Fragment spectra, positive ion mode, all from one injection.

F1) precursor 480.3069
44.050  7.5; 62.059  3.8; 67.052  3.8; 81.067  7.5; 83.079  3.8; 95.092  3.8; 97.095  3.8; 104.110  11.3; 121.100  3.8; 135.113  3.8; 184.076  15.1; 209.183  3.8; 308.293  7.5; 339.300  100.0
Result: Composition C23H47NO7P+; not identified further. This scan alone may not settle the call. Elutes at 186 s.

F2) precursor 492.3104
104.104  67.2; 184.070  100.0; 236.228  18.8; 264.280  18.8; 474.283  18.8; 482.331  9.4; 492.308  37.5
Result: Tentative composition C24H47NO7P+. This scan alone may not settle the call. Elutes at 187 s.

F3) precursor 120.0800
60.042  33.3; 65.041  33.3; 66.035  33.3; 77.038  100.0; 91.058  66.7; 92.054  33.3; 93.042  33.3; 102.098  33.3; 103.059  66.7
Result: Composition C8H10N+; not identified further. Some main peaks are unassigned, so the spectrum may be mixed. Elutes at 192 s.

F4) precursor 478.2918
44.049  31.8 C2H6N+; 216.061  15.9 C5H15NO6P+; 306.279  31.8 C20H36NO+; 337.265  47.7; 337.283  100.0
Result: Composition C23H45NO7P+; not identified further. (p = 0.95). Elutes at 195 s.

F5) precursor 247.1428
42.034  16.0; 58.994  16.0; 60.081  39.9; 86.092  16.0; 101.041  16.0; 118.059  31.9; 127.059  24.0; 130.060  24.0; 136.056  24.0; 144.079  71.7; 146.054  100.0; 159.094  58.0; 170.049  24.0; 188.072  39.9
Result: Composition C12H24O3P+; not identified further. May be an in-source fragment. Some main peaks are unassigned, so the spectrum may be mixed. The spectrum may be mixed. Elutes at 193 s.

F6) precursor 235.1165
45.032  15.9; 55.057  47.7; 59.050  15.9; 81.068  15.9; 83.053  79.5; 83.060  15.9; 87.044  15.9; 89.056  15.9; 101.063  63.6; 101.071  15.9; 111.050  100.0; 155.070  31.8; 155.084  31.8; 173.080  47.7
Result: Composition C10H19O6+; not identified further. This scan alone may not settle the call. Some main peaks are unassigned, so the spectrum may be mixed. Elutes at 187 s.

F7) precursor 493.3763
86.092  9.5; 104.103  19.0; 105.106  9.5; 125.000  9.5 C2H6O4P+; 184.074  100.0; 185.065  9.5; 475.281  19.0; 475.309  19.0; 482.313  9.5; 482.353  9.5
Result: Tentative composition C25H54N2O5P+. This scan alone may not settle the call. (p = 0.73). Elutes at 191 s.
Ranked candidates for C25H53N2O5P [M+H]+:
- CCCCCCCCCCCCCCCCCC(=O)NCCOP(=O)([O-])OCC[N+](C)(C)C (17%)
- CCCCCCCCCCCCCC(=O)NC(CCCC)COP(=O)([O-])OCC[N+](C)(C)C (6%)
- other (77%)

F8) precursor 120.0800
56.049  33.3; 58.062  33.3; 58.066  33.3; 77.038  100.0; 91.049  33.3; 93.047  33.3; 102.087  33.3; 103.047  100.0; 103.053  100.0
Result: Tentative composition C8H10N+. Elutes at 194 s.

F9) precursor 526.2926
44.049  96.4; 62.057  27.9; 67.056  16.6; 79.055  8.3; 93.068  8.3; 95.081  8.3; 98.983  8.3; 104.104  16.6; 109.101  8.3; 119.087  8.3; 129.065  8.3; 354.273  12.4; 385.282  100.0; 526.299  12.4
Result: Composition C27H45NO7P+; not identified further. This scan alone may not settle the call. Elutes at 192 s.

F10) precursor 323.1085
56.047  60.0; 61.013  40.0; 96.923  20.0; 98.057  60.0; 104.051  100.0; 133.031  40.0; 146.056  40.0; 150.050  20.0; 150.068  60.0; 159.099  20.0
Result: Tentative composition C12H23N2O4S2+. Elutes at 188 s.

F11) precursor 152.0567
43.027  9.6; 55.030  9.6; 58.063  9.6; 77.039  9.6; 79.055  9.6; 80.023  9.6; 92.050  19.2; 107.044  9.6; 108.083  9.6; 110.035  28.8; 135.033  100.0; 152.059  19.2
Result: Composition C5H6N5O+; not identified further. Elutes at 195 s.

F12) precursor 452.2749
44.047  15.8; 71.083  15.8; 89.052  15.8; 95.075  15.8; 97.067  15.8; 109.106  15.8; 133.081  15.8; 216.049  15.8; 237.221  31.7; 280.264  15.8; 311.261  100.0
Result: Composition C21H43NO7P+; not identified further. Elutes at 192 s.

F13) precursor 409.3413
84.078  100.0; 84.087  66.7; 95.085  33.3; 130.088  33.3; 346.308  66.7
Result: Composition C24H45N2O3+; not identified further. Elutes at 194 s.

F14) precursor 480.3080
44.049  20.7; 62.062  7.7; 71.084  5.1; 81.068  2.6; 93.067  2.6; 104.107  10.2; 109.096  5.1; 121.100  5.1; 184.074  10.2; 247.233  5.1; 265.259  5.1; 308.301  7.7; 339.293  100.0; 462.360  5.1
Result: Composition C23H47NO7P+; not identified further. This scan alone may not settle the call. Some main peaks are unassigned, so the spectrum may be mixed. Elutes at 188 s.

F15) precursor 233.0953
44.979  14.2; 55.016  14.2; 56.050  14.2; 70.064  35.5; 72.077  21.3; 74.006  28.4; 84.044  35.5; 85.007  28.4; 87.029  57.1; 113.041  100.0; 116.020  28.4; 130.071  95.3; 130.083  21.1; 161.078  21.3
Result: Ion C9H17N2O3S+, likely [M+H]+ of C9H16N2O3S; structure open. Elutes at 194 s.

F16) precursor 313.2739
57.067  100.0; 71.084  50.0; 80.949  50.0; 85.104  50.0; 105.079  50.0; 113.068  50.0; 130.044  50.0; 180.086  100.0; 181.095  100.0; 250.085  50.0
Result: Tentative composition C19H37O3+. This scan alone may not settle the call. Some main peaks are unassigned, so the spectrum may be mixed. Elutes at 190 s.

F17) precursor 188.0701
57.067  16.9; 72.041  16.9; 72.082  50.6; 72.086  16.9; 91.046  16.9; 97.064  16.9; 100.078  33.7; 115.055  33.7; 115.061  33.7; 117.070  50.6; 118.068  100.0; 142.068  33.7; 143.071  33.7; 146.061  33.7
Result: Composition C11H10NO2+; not identified further. Some main peaks are unassigned, so the spectrum may be mixed. Elutes at 196 s.

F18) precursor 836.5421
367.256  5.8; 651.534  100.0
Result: Composition C46H79NO10P+; not identified further. Likely class: Glycerophospholipids. This scan alone may not settle the call. (p = 0.97). Elutes at 195 s.

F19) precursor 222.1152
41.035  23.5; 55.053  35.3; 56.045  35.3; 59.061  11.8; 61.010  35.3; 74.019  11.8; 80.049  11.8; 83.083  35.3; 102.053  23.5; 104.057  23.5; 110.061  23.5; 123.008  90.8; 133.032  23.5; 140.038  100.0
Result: Composition C9H20NO3S+; not identified further. This scan alone may not settle the call. Some main peaks are unassigned, so the spectrum may be mixed. Elutes at 192 s.

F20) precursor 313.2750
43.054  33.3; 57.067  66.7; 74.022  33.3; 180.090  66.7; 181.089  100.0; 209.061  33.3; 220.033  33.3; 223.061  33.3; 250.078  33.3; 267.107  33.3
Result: Tentative composition C19H37O3+. This scan alone may not settle the call. Some main peaks are unassigned, so the spectrum may be mixed. Elutes at 191 s.

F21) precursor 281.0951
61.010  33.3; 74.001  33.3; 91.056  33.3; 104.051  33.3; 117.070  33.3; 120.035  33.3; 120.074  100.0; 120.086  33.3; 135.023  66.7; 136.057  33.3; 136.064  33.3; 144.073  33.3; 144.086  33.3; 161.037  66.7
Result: Composition C21H13O+; not identified further. May be an in-source fragment. Some main peaks are unassigned, so the spectrum may be mixed. Elutes at 192 s.

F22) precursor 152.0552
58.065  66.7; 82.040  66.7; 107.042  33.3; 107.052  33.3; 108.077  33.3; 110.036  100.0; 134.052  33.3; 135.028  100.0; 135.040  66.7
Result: Composition C5H6N5O+; not identified further. Elutes at 191 s.

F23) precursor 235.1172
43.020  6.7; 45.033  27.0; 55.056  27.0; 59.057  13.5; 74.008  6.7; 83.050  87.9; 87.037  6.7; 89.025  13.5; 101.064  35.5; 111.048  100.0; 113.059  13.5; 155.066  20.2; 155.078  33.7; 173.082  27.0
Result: Composition C10H19O6+; not identified further. This scan alone may not settle the call. Some main peaks are unassigned, so the spectrum may be mixed. Elutes at 189 s.

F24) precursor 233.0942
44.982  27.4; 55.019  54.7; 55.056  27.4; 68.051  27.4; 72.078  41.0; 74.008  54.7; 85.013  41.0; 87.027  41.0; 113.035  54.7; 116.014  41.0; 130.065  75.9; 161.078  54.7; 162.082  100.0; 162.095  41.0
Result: Composition C9H17N2O3S+; not identified further. This scan alone may not settle the call. Elutes at 188 s.

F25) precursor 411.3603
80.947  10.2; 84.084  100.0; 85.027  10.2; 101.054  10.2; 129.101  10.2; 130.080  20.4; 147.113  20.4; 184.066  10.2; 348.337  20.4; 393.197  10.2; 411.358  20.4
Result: Tentative composition C24H47N2O3+. This scan alone may not settle the call. Some main peaks are unassigned, so the spectrum may be mixed. Elutes at 190 s.

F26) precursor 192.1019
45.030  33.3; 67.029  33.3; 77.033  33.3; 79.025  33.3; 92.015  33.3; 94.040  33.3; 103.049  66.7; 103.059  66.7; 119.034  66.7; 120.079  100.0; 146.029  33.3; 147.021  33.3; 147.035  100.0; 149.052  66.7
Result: Tentative composition C11H14NO2+. This scan alone may not settle the call. Some main peaks are unassigned, so the spectrum may be mixed. Elutes at 195 s.

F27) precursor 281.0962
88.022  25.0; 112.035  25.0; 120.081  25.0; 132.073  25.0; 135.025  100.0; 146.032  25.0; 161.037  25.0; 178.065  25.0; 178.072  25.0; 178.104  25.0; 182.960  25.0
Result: Low-mass fragments fit 120.081 C8H10N+. Tentative formulas, best first: C13H17N2O3S+ (67% of fragment height). Elutes at 191 s.

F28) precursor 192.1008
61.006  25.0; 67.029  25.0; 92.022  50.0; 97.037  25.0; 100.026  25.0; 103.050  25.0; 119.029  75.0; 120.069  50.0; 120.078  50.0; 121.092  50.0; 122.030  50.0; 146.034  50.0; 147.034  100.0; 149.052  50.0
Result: Tentative composition C11H14NO2+. This scan alone may not settle the call. Some main peaks are unassigned, so the spectrum may be mixed. Elutes at 190 s.

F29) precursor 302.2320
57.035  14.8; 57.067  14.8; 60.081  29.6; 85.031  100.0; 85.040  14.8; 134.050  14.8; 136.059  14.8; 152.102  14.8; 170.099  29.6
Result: Tentative composition C16H32NO4+. Some main peaks are unassigned, so the spectrum may be mixed. Elutes at 190 s.

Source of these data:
Species: Homo sapiens
Mass spectrometer: ABI Sciex 6600 TripleTOF
Sample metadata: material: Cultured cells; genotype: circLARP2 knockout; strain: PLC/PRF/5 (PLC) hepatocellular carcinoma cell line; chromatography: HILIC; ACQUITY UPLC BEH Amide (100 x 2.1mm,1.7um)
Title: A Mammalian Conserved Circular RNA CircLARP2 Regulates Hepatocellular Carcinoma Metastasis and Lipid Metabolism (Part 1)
